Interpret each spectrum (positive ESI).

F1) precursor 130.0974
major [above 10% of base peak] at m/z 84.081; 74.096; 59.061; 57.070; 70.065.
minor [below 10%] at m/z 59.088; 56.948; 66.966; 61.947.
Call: Composition C5H12N3O+; not identified further. A better scan would help confirm this. Observed at 220 s.

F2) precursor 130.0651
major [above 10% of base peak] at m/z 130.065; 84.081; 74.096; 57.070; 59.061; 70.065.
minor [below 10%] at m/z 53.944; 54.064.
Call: Formula: undetermined. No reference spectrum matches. Observed at 221 s.

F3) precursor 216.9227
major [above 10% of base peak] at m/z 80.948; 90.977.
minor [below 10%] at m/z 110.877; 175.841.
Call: Reads as inorganic or metal-containing ion. (p = 0.65). Observed at 225 s.

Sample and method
Sample origin: Komagataella phaffii
Mass spectrometer: Q Exactive HF
Run details: method: HILIC BEH Amide, positive mode, ddMS2, Q Exactive HF; carbon isotope: 12C (unlabelled)
Study: Komagataella phaffii metabolites BEH Amide 10mM HCOONH4 15min
Keywords: yeast, HILIC, metabolites
MassIVE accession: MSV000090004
